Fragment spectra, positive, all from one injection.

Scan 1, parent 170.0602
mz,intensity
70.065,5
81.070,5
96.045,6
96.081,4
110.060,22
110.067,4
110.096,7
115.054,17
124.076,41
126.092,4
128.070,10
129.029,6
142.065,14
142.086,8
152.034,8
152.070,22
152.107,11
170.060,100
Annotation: Composition C11H8NO+; not identified further. This scan alone may not settle the call. RT 0.9 min.

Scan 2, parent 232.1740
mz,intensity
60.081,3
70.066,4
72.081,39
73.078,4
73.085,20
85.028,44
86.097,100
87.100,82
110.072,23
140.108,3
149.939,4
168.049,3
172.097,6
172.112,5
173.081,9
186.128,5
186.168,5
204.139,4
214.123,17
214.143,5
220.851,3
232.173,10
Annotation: Tentatively H-Ile-Val-OH, CCC(C)C(N)C(=O)NC(C(=O)O)C(C)C or a related isomer (C11H22N2O3, [M+H]+). The selected precursor is its M+1 isotope peak. RT 0.9 min.

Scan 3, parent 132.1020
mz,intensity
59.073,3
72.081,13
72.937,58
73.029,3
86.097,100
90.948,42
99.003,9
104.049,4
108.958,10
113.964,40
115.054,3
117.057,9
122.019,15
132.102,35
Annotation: Tentatively Leucine, CC(C)CC(N)C(=O)O or a related isomer (C6H13NO2, [M+H]+). RT 0.9 min.

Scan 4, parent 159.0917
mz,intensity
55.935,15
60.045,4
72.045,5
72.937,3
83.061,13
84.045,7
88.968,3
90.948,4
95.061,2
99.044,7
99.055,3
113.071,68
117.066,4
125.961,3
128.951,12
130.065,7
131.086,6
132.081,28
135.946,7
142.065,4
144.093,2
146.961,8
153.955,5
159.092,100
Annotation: Tentative composition C10H11N2+. RT 0.9 min.

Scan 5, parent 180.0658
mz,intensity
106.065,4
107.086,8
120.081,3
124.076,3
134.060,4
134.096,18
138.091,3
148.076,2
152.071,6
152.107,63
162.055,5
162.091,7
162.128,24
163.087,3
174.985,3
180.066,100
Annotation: Composition C9H10NO3+; not identified further. Another ion of the same compound would help confirm this. RT 1.0 min.

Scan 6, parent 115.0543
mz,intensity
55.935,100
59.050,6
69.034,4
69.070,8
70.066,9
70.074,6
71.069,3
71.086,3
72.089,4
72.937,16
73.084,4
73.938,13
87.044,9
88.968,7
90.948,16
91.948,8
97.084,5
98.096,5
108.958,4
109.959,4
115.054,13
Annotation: Likely inorganic or metal-containing ion. This scan alone may not settle the call. RT 1.0 min.

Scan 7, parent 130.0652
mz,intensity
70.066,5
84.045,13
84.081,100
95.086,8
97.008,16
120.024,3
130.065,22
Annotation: Tentative composition C9H8N+. Some main peaks are unassigned, so the spectrum may be mixed. RT 1.0 min.

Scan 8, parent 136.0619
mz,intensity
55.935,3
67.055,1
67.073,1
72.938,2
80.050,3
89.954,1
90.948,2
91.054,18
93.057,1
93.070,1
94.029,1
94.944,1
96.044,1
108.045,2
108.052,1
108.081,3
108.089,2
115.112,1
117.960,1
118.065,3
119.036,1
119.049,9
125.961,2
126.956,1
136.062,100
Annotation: Composition C5H6N5+; not identified further. This scan alone may not settle the call. RT 1.0 min.

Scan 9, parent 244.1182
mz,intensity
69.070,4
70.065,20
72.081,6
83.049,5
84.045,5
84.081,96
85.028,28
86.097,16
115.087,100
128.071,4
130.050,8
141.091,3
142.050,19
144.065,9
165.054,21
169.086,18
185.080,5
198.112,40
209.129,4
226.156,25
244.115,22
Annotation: Tentative composition C11H18NO5+. RT 1.0 min.
Assigned peaks: 198.112 = C10H16NO3+ (CH2O2 lost); 185.080 = C9H13O4+ (C2H5NO lost); 169.086 = C9H13O3+ (C2H5NO2 lost); 165.054 = C9H9O3+ (C2H9NO2 lost); 144.065 = C6H10NO3+ (C5H8O2 lost); 142.050 = C6H8NO3+ (C5H10O2 lost); 130.050 = C5H8NO3+ (C6H10O2 lost); 86.097 = C5H12N+ (C6H6O5 lost); 85.028 = C4H5O2+ (C7H13NO3 lost); 84.081 = C5H10N+ (C6H8O5 lost); 84.045 = C4H6NO+ (C7H12O4 lost); 83.049 = C5H7O+ (C6H11NO4 lost); 72.081 = C4H10N+ (C7H8O5 lost); 70.065 = C4H8N+ (C7H10O5 lost); 69.070 = C5H9+ (C6H9NO5 lost)

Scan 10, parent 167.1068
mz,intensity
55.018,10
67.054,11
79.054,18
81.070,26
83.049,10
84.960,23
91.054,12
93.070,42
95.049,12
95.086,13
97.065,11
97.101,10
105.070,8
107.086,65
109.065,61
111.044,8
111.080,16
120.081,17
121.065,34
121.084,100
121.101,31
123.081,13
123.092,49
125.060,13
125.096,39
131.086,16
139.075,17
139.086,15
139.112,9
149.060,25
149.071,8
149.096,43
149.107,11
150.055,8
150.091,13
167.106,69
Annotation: Mass differences fit H2O to 149.096, C2H2O to 125.096, C2H6O to 121.065, C2H4O2 to 107.086. By mass alone: 149.096 C10H13O+, 139.112 C9H15O+, 139.086 C7H11N2O+, 125.096 C8H13O+, 125.060 C7H9O2+, 123.092 C7H11N2+, 123.081 C8H11O+, 121.065 C8H9O+, 120.081 C8H10N+, 111.080 C7H11O+, 111.044 C6H7O2+, 109.065 C7H9O+, 107.086 C8H11+, 105.070 C8H9+, 97.101 C7H13+, 97.065 C6H9O+, 95.086 C7H11+, 95.049 C6H7O+, 93.070 C7H9+, 91.054 C7H7+, 83.049 C5H7O+, 81.070 C6H9+, 79.054 C6H7+, 67.054 C5H7+, 55.018 C3H3O+. RT 1.0 min.

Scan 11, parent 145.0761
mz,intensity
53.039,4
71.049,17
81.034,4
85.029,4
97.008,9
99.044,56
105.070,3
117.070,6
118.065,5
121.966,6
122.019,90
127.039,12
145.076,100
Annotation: Tentative composition C9H9N2+. This spectrum alone may not be enough to confirm it. Some main peaks are unassigned, so the spectrum may be mixed. RT 1.1 min.

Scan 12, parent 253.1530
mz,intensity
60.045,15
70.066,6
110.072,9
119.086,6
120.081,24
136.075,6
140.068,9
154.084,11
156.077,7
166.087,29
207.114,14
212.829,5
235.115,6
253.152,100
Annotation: Ion C11H22N2NaO3+, likely [M+Na]+ of C11H22N2O3; structure open. Likely class: Carboxylic acids and derivatives. RT 1.1 min.
Assigned peaks: 253.152 = C11H22N2NaO3+ (precursor); 166.087 = C9H12NO2+ (C2H10NNaO lost); 154.084 = C6H13NNaO2+ (C5H9NO lost); 140.068 = C5H11NNaO2+ (C6H11NO lost); 136.075 = C8H10NO+ (C3H12NNaO2 lost); 120.081 = C8H10N+ (C3H12NNaO3 lost); 119.086 = C9H11+ (C2H11N2NaO3 lost); 70.066 = C4H8N+ (C7H14NNaO3 lost); 60.045 = C2H6NO+ (C9H16NNaO2 lost)

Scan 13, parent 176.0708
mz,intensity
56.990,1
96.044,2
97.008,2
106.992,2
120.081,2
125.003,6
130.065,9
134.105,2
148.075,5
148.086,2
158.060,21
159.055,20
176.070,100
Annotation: Ion C10H10NO2+, likely [M+H]+ of C10H9NO2; structure open. RT 1.1 min.
Assigned peaks: 176.070 = C10H10NO2+ (precursor); 158.060 = C10H8NO+ (H2O lost); 148.075 = C9H10NO+ (CO lost); 130.065 = C9H8N+ (CH2O2 lost); 120.081 = C8H10N+ (C2O2 lost); 96.044 = C5H6NO+ (C5H4O lost)

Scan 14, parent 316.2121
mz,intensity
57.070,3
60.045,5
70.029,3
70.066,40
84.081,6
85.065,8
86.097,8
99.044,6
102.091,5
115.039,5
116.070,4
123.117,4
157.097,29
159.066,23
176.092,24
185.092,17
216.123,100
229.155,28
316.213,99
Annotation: [M+H]+ of C16H29NO5; best candidate, uncertain: COC(=O)CCC(=O)OCCN1C(C)(C)CC(O)CC1(C)C. RT 1.1 min.
Assigned peaks: 316.213 = C16H30NO5+ (precursor); 216.123 = C10H18NO4+ (C6H12O lost); 176.092 = C7H14NO4+ (C9H16O lost); 159.066 = C7H11O4+ (C9H19NO lost); 116.070 = C5H10NO2+; 115.039 = C5H7O3+; 102.091 = C5H12NO+; 99.044 = C5H7O2+; 86.097 = C5H12N+; 85.065 = C5H9O+; 84.081 = C5H10N+; 70.066 = C4H8N+; 60.045 = C2H6NO+
Candidates for C16H29NO5 [M+H]+, with the chance of each: COC(=O)CCC(=O)OCCN1C(C)(C)CC(O)CC1(C)C (0.52); C=C(CC(=O)OC)OOCCN1C(C)(C)CC(O)CC1(C)C (0.04); other (0.44)

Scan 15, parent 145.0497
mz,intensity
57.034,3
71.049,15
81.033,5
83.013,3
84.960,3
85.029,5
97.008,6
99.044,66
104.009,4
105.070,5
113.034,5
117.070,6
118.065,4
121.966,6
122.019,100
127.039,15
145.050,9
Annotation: Composition C6H9O4+; not identified further. RT 1.1 min.

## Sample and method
Source given for the study: environmental samples
Instrument: Q Exactive
Run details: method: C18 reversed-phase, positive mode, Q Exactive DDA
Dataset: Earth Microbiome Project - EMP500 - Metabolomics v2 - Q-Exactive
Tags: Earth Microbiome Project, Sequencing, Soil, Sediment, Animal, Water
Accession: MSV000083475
